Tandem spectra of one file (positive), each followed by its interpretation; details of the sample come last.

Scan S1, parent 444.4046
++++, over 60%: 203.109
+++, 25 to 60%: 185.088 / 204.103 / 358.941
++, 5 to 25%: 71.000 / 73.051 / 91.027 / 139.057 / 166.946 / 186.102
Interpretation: Best ion formula, uncertain: C26H54NO4+. A better scan would help confirm this. Some main peaks are unassigned, so the spectrum may be mixed. RT 39.7 min.

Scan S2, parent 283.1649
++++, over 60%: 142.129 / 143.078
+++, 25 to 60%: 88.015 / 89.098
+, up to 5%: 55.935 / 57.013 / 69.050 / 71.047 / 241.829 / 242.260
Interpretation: Best ion formula, uncertain: C14H23N2O4+. A better scan would help confirm this. Some main peaks are unassigned, so the spectrum may be mixed. RT 39.7 min.

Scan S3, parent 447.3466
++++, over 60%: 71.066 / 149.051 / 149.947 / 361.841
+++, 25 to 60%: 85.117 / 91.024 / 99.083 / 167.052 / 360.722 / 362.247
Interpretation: Best ion formula, uncertain: C28H47O4+. Some main peaks are unassigned, so the spectrum may be mixed. RT 39.7 min.

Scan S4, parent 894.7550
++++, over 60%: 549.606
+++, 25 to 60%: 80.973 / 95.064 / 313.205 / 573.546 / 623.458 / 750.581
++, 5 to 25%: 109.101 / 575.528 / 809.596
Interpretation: Best ion formula, uncertain: C57H100NO6+. RT 39.7 min.

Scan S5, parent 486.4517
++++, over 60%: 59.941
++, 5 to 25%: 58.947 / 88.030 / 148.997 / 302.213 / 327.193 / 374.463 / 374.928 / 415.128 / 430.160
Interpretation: Best ion formula, uncertain: C29H60NO4+. Some main peaks are unassigned, so the spectrum may be mixed. RT 39.7 min.

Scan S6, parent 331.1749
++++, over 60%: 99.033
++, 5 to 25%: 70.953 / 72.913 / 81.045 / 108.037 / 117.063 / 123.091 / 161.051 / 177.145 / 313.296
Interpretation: No formula scored well. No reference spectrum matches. RT 39.7 min.

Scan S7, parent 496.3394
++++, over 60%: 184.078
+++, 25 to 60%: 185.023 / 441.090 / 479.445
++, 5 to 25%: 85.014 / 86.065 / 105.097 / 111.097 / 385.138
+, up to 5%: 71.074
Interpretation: Best ion formula, uncertain: C24H51NO7P+. Some main peaks are unassigned, so the spectrum may be mixed. RT 39.7 min.

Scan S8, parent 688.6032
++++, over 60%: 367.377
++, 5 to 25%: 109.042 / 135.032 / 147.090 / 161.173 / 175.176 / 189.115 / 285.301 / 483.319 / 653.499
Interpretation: Best ion formula, uncertain: C47H78NO2+. A better scan would help confirm this. Some main peaks are unassigned, so the spectrum may be mixed. RT 39.7 min.

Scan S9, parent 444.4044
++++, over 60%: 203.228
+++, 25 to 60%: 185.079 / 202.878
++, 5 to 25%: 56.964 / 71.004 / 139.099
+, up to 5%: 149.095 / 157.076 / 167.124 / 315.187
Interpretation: Composition C26H54NO4+; not identified further. A better scan would help confirm this. Some main peaks are unassigned, so the spectrum may be mixed. RT 39.7 min.

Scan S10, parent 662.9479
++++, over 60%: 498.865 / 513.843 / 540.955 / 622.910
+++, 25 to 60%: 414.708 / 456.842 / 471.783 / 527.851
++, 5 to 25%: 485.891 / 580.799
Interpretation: Reads as inorganic or metal-containing ion. RT 39.7 min.

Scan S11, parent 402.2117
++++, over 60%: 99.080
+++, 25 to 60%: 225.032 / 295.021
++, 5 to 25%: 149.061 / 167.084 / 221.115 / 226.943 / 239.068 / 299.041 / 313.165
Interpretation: Reads as siloxane background ion. A better scan would help confirm this. RT 39.7 min.

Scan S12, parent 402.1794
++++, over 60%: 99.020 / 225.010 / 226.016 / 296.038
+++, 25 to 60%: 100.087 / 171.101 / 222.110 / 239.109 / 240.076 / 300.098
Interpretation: No formula scored well. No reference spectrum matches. RT 39.7 min.

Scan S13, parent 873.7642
++++, over 60%: 575.561 / 576.496 [C36H66NO4+] / 577.493 [C35H65N2O4+] / 578.506
+++, 25 to 60%: 574.481 [C36H64NO4+] / 599.576 [C41H75O2+] / 600.553 [C36H74NO5+] / 602.575 [C39H74N2O2+•] / 873.756 [precursor]
++, 5 to 25%: 81.014
Interpretation: Best ion formula, uncertain: C54H101N2O6+. Another ion of the same compound would help confirm this. RT 39.7 min.

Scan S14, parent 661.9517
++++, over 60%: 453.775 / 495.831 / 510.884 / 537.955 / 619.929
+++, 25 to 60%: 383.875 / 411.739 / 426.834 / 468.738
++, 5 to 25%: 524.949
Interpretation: Reads as inorganic or metal-containing ion. RT 39.7 min.

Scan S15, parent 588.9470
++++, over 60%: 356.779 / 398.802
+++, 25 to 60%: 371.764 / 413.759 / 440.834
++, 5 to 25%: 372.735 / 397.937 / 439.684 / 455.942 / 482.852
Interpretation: Reads as inorganic or metal-containing ion. RT 39.7 min.

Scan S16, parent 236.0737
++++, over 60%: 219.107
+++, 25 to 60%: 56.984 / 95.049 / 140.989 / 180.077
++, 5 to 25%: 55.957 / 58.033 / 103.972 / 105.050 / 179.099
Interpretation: No formula scored well. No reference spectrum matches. RT 39.7 min.

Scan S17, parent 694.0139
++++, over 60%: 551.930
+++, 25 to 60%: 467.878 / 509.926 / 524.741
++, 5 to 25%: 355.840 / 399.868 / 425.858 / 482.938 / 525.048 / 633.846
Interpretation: Reads as inorganic or metal-containing ion. RT 39.7 min.

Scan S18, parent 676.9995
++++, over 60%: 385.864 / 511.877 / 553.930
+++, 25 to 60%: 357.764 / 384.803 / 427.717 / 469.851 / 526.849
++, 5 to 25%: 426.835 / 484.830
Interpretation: Reads as inorganic or metal-containing ion. RT 39.7 min.

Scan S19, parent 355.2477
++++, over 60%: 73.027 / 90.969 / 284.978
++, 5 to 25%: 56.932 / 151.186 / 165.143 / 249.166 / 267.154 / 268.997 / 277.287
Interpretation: Reads as siloxane background ion. A better scan would help confirm this. RT 39.7 min.

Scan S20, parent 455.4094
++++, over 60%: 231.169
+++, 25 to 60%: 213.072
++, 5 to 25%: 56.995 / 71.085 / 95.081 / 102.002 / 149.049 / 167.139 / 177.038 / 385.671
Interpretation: Best ion formula, uncertain: C28H55O4+. Some main peaks are unassigned, so the spectrum may be mixed. RT 39.7 min.

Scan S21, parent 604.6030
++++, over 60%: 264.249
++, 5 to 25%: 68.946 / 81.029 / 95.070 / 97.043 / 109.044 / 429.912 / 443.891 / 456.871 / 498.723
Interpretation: No formula scored well. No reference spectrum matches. RT 39.7 min.

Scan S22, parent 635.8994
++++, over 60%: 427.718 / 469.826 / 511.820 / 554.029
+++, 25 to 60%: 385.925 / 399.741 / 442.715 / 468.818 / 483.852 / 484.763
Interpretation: Reads as inorganic or metal-containing ion. RT 39.7 min.

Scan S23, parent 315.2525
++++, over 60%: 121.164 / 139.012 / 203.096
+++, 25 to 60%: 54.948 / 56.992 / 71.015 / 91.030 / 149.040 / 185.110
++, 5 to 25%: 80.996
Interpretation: Composition C18H35O4+; not identified further. A better scan would help confirm this. Some main peaks are unassigned, so the spectrum may be mixed. RT 39.7 min.

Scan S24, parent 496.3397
++++, over 60%: 184.015 [C7H7NO3P+]
+++, 25 to 60%: 440.324
++, 5 to 25%: 86.074 / 133.117 / 327.005 / 328.063 / 383.147 / 384.143 / 439.260 / 478.314
Interpretation: Best ion formula, uncertain: C24H51NO7P+. RT 39.7 min.

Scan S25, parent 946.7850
++++, over 60%: 601.589 [C41H77O2+]
+++, 25 to 60%: 647.502 [C43H67O4+]
++, 5 to 25%: 81.044 / 95.095 / 109.134 / 121.129 / 135.038 / 599.566 / 601.202 / 649.554 [C44H73O3+]
Interpretation: Best ion formula, uncertain: C61H104NO6+. RT 39.7 min.

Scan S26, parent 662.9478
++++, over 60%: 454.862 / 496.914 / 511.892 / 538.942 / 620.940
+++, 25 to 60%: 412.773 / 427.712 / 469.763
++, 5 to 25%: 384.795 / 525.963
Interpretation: Reads as inorganic or metal-containing ion. RT 39.7 min.

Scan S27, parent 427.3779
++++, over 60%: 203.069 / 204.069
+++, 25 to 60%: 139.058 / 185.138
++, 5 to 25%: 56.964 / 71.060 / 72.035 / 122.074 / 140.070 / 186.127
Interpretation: Best ion formula, uncertain: C26H51O4+. Some main peaks are unassigned, so the spectrum may be mixed. RT 39.7 min.

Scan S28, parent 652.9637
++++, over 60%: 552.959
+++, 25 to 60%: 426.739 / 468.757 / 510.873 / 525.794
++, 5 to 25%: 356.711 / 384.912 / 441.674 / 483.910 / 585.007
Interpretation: Reads as inorganic or metal-containing ion. RT 39.7 min.

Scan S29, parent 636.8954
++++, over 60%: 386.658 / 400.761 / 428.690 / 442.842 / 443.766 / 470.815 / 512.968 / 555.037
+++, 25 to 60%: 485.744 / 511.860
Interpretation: Reads as inorganic or metal-containing ion. RT 39.7 min.

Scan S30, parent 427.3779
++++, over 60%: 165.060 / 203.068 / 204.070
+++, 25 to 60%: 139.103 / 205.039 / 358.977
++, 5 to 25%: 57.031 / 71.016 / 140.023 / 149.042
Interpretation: Composition C26H51O4+; not identified further. A better scan would help confirm this. Some main peaks are unassigned, so the spectrum may be mixed. RT 39.7 min.

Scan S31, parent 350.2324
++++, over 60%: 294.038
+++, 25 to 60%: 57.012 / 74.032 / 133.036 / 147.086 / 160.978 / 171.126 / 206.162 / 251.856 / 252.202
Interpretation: Best ion formula, uncertain: C20H32NO4+. A better scan would help confirm this. Some main peaks are unassigned, so the spectrum may be mixed. RT 39.7 min.

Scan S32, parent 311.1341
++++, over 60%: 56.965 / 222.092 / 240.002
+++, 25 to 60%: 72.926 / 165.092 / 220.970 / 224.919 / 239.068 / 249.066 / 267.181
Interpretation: Reads as siloxane background ion. A better scan would help confirm this. RT 39.7 min.

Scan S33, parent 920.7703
++++, over 60%: 575.575 [C39H75O2+]
++, 5 to 25%: 81.071 / 93.037 / 95.102 / 109.084 / 119.072 / 293.257 / 313.306 / 623.544 / 647.590
Interpretation: Best ion formula, uncertain: C59H102NO6+. RT 39.7 min.

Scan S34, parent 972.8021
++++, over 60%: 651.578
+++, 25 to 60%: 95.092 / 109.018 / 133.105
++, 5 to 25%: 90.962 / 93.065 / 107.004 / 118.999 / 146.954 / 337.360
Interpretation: Composition C63H106NO6+; not identified further. Some main peaks are unassigned, so the spectrum may be mixed. RT 39.7 min.

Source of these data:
Source: Homo sapiens
Acquired on: Orbitrap Eclipse
This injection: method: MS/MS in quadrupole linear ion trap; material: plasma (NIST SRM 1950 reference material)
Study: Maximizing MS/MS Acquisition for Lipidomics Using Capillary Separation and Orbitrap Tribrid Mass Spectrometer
